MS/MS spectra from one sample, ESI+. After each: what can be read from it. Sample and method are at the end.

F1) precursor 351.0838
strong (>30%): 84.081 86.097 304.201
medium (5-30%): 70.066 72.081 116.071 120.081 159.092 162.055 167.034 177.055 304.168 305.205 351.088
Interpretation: Small ions: 159.092 C10H11N2+, 120.081 C8H10N+, 116.071 C5H10NO2+, 86.097 C5H12N+, 84.081 C5H10N+, 72.081 C4H10N+, 70.066 C4H8N+. Often a marker: 86.097 (leucine or isoleucine immonium), 84.081 (lysine or pipecolate immonium), 70.066 (proline immonium); isomers are possible. Observed at 3.2 min.

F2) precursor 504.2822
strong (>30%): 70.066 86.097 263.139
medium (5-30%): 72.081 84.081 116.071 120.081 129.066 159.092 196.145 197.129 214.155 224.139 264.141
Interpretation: Likely formula C25H37N5O6 ([M+H]+, ion C25H38N5O6+). (p = 0.89). Observed at 3.2 min.
Chance of each structure for C25H37N5O6 [M+H]+: CCC(C)C(NC(=O)C(N)CCC(N)=O)C(=O)N1CCCC1C(=O)NC(Cc1ccccc1)C(=O)O (in silico), p=0.15; CC(C)CC(NC(=O)C(N)CCC(N)=O)C(=O)N1CCCC1C(=O)NC(Cc1ccccc1)C(=O)O (in silico), p=0.03; other, p=0.82

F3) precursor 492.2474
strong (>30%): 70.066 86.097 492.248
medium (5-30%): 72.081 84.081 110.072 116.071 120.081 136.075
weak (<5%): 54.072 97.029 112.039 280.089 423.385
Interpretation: Small ions: 120.081 C8H10N+, 116.071 C5H10NO2+, 110.072 C5H8N3+, 97.029 C5H5O2+, 86.097 C5H12N+, 84.081 C5H10N+, 72.081 C4H10N+, 70.066 C4H8N+. Often a marker: 120.081 (phenylalanine immonium), 110.072 (histidine immonium), 86.097 (leucine or isoleucine immonium); isomers are possible. Observed at 3.3 min.

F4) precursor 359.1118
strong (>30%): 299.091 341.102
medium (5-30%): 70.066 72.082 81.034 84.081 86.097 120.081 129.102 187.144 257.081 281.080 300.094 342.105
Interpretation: Mass differences fit H2O to 341.102, C2H4O2 to 299.091. Small ions: 120.081 C8H10N+, 86.097 C5H12N+, 84.081 C5H10N+, 81.034 C5H5O+, 72.082 C4H10N+, 70.066 C4H8N+. Often a marker: 86.097 (leucine or isoleucine immonium), 84.081 (lysine or pipecolate immonium), 70.066 (proline immonium); isomers are possible. Formula candidates: C11H23N2O9S+ (score 0.26, explains 83%). Observed at 3.3 min.

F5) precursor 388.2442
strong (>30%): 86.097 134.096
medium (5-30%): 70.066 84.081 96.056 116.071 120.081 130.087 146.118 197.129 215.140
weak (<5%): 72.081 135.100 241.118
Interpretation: Small ions: 134.096 C9H12N+, 130.087 C6H12NO2+, 120.081 C8H10N+, 116.071 C5H10NO2+, 86.097 C5H12N+, 84.081 C5H10N+, 70.066 C4H8N+. Often a marker: 86.097 (leucine or isoleucine immonium), 84.081 (lysine or pipecolate immonium), 70.066 (proline immonium); isomers are possible. Formula candidates: C18H34N3O6+ (score 0.38, explains 94%). Observed at 3.3 min.

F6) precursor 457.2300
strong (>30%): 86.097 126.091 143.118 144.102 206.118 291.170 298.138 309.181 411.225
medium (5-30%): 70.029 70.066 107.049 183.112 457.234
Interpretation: Mass differences fit CH2O2 to 411.225. Small ions: 126.091 C7H12NO+, 107.049 C7H7O+, 86.097 C5H12N+, 70.066 C4H8N+, 70.029 C3H4NO+. Often a marker: 86.097 (leucine or isoleucine immonium), 70.066 (proline immonium); isomers are possible. Formula candidates: C20H33N4O8+ (score 0.12, explains 100%). Observed at 3.3 min.

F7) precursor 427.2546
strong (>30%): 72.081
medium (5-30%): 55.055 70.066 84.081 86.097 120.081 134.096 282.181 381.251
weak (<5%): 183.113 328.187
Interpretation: Mass differences fit CH2O2 to 381.251. Best ion formula, uncertain: C20H35N4O6+. (p = 0.76). Observed at 3.4 min.

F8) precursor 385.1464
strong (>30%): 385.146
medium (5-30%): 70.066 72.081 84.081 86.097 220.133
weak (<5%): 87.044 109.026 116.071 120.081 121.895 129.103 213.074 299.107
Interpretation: Small ions: 129.103 C6H13N2O+, 120.081 C8H10N+, 116.071 C5H10NO2+, 87.044 C4H7O2+, 86.097 C5H12N+, 84.081 C5H10N+, 72.081 C4H10N+, 70.066 C4H8N+. Often a marker: 120.081 (phenylalanine immonium), 86.097 (leucine or isoleucine immonium), 84.081 (lysine or pipecolate immonium); isomers are possible. Formula candidates: C14H21N6O7+ (score 0.42, explains 83%). Observed at 3.4 min.

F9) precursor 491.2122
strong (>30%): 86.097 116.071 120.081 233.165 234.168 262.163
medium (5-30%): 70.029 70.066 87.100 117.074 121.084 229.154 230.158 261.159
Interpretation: Small ions: 120.081 C8H10N+, 116.071 C5H10NO2+, 86.097 C5H12N+, 70.066 C4H8N+, 70.029 C3H4NO+. Often a marker: 120.081 (phenylalanine immonium), 86.097 (leucine or isoleucine immonium), 70.066 (proline immonium); isomers are possible. Observed at 3.5 min.

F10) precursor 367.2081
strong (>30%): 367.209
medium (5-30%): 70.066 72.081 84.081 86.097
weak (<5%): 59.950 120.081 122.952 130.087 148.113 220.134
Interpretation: Small ions: 148.113 C10H14N+, 130.087 C6H12NO2+, 120.081 C8H10N+, 86.097 C5H12N+, 84.081 C5H10N+, 72.081 C4H10N+, 70.066 C4H8N+. Often a marker: 120.081 (phenylalanine immonium), 86.097 (leucine or isoleucine immonium), 84.081 (lysine or pipecolate immonium); isomers are possible. Observed at 3.5 min.

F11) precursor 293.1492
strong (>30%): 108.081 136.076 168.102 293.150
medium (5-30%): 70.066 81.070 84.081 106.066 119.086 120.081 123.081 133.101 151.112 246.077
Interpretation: Best ion formula, uncertain: C15H21N2O4+. Another ion of the same compound would help confirm this. (p = 0.69). Observed at 3.5 min.

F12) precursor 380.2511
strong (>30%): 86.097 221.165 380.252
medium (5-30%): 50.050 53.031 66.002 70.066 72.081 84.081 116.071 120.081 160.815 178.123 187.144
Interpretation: Small ions: 120.081 C8H10N+, 116.071 C5H10NO2+, 86.097 C5H12N+, 84.081 C5H10N+, 72.081 C4H10N+, 70.066 C4H8N+. Often a marker: 120.081 (phenylalanine immonium), 86.097 (leucine or isoleucine immonium), 84.081 (lysine or pipecolate immonium); isomers are possible. Observed at 3.6 min.

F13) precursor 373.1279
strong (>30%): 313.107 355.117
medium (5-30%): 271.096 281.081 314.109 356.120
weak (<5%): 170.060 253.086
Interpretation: Mass differences fit H2O to 355.117, C2H4O2 to 313.107. Fragment formulas: 355.117 C20H19O6+, 313.107 C18H17O5+, 281.081 C17H13O4+, 271.096 C16H15O4+. Likely formula C20H20O7 ([M+H]+, ion C20H21O7+). (p = 0.88). Observed at 3.6 min.

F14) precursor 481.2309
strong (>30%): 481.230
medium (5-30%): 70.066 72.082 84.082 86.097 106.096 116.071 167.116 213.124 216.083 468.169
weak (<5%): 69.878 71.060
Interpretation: Small ions: 116.071 C5H10NO2+, 86.097 C5H12N+, 84.082 C5H10N+, 72.082 C4H10N+, 71.060 C3H7N2+, 70.066 C4H8N+. Often a marker: 86.097 (leucine or isoleucine immonium), 84.082 (lysine or pipecolate immonium), 70.066 (proline immonium); isomers are possible. Observed at 3.6 min.

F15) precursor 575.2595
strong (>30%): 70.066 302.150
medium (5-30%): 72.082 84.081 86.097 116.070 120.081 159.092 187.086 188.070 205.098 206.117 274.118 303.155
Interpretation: Small ions: 159.092 C10H11N2+, 120.081 C8H10N+, 116.070 C5H10NO2+, 86.097 C5H12N+, 84.081 C5H10N+, 72.082 C4H10N+, 70.066 C4H8N+. Often a marker: 86.097 (leucine or isoleucine immonium), 70.066 (proline immonium); isomers are possible. Observed at 3.6 min.

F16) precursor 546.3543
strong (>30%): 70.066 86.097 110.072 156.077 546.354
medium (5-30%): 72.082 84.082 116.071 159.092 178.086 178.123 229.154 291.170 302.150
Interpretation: [M+H]+ of C30H47N3O6; probably His-CA, CC(CCC(=O)NC(Cc1cnc[nH]1)C(=O)O)C1CCC2C3C(O)CC4CC(O)CCC4(C)C3CC(O)C12C or a near isomer. (p = 0.75). Observed at 3.6 min.
Chance of each structure for C30H47N3O6 [M+H]+: CC(CCC(=O)O)C1CCC2C3C(O)CC4CC(NC(Cc5cnc[nH]5)C(=O)O)CCC4(C)C3CC(O)C12C, p=0.21; His-CA, CC(CCC(=O)NC(Cc1cnc[nH]1)C(=O)O)C1CCC2C3C(O)CC4CC(O)CCC4(C)C3CC(O)C12C, p=0.06; other, p=0.73

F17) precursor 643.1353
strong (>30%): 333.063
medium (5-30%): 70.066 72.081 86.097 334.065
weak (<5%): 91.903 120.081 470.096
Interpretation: Likely Sulfadimethoxine, COc1cc(NS(=O)(=O)c2ccc(N)cc2)nc(OC)n1 (C12H14N4O4S, [2M+Na]+). Another ion of the same compound would help confirm this. (p = 0.74). Observed at 3.6 min.

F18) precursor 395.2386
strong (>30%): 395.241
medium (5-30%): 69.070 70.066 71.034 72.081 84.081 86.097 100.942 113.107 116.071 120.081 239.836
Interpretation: Small ions: 120.081 C8H10N+, 116.071 C5H10NO2+, 113.107 C6H13N2+, 86.097 C5H12N+, 84.081 C5H10N+, 72.081 C4H10N+, 70.066 C4H8N+, 69.070 C5H9+. Often a marker: 120.081 (phenylalanine immonium), 86.097 (leucine or isoleucine immonium), 84.081 (lysine or pipecolate immonium); isomers are possible. Formula candidates: C17H35N2O8+ (score 0.43, explains 79%). Observed at 3.7 min.

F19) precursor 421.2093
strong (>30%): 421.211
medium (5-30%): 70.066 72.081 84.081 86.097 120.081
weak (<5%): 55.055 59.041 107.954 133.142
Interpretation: Best ion formula, uncertain: C23H30N2NaO4+. A better scan would help confirm this. (p = 0.70). Observed at 3.7 min.

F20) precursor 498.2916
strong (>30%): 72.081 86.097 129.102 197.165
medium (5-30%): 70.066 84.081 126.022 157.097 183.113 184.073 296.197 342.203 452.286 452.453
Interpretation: Mass differences fit CH2O2 to 452.286. Small ions: 157.097 C7H13N2O2+, 129.102 C6H13N2O+, 86.097 C5H12N+, 84.081 C5H10N+, 72.081 C4H10N+, 70.066 C4H8N+. Often a marker: 70.066 (proline immonium); isomers are possible. Formula candidates: C23H40N5O7+ (score 0.39, explains 87%). Observed at 3.8 min.

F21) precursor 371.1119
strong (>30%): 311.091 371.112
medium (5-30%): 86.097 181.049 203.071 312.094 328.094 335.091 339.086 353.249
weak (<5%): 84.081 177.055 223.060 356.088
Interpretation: Mass differences fit CH4O to 339.086, 2 H2O to 335.091, C2H4O2 to 311.091. Small ions: 86.097 C5H12N+, 84.081 C5H10N+. Often a marker: 86.097 (leucine or isoleucine immonium); isomers are possible. Observed at 3.8 min.

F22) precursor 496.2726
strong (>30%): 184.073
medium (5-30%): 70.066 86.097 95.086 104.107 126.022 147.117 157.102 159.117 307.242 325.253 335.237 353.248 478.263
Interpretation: Mass differences fit H2O to 478.263. Small ions: 159.117 C12H15+, 157.102 C12H13+, 147.117 C11H15+, 104.107 C5H14NO+, 95.086 C7H11+, 86.097 C5H12N+. Often a marker: 104.107 (choline); isomers are possible. Formula candidates: C26H42NO6S+ (score 0.87, explains 88%). Observed at 3.8 min.

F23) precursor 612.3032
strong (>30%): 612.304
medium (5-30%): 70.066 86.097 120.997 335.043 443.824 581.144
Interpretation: Best ion formula, uncertain: C34H43N3NaO6+. Another ion of the same compound would help confirm this. (p = 0.73). Observed at 3.9 min.

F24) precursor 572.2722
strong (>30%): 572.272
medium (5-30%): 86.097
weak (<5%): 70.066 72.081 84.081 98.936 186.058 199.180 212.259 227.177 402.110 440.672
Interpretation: Small ions: 86.097 C5H12N+, 84.081 C5H10N+, 72.081 C4H10N+, 70.066 C4H8N+. Often a marker: 86.097 (leucine or isoleucine immonium), 70.066 (proline immonium); isomers are possible. Observed at 3.9 min.

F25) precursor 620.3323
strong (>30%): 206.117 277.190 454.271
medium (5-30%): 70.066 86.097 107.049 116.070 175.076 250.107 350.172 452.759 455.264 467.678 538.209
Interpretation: Small ions: 116.070 C5H10NO2+, 107.049 C7H7O+, 86.097 C5H12N+, 70.066 C4H8N+. Often a marker: 86.097 (leucine or isoleucine immonium); isomers are possible. Formula candidates: C35H46N3O7+ (score 0.10, explains 80%). Observed at 3.9 min.

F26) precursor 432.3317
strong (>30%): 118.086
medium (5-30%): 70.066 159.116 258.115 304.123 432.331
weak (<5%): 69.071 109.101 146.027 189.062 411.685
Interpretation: Formula candidates: C23H46NO6+ (score 0.62, explains 56%). If C23H46NO6+: fragments: 159.116 C12H15+, 118.086 C5H12NO2+, 70.066 C4H8N+. Observed at 4.0 min.

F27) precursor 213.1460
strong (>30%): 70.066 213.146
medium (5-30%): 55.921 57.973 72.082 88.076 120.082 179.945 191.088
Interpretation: No annotation. Observed at 4.1 min.

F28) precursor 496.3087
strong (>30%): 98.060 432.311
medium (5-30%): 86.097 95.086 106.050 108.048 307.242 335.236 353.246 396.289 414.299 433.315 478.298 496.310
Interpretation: Likely formula C27H45NO5S ([M+H]+, ion C27H46NO5S+). Likely class: Steroids and steroid derivatives. (p = 0.89). Observed at 4.1 min.
Chance of each structure for C27H45NO5S [M+H]+: CC(CCC(=O)NCCS(C)=O)C1CCC2C3C(O)CC4CC(O)CCC4(C)C3CC(=O)C12C (in silico), p=0.14; other, p=0.86

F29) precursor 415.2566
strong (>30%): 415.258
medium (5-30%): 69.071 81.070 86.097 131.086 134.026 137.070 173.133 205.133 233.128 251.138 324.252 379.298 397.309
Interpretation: Likely formula C22H36N2O4 ([M+Na]+, ion C22H36N2NaO4+). Another ion of the same compound would help confirm this. (p = 0.78). Observed at 4.2 min.

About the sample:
Species: Rattus norvegicus
Acquired on: Q Exactive
Preparation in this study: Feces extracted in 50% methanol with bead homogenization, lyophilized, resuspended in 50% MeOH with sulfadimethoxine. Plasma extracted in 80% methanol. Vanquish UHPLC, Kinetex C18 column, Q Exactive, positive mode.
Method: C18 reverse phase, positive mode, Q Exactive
Extract: methanol-water methanol-water (1:1)
Material: feces
Time: time point 1
Treatment: prebiotic diet (GOS and polydextrose)
Strain: Sprague Dawley
Latitude and longitude as deposited: 42.06 N, 87.67 W
Dataset: ONR Primary - Stool and Plasma
Accession: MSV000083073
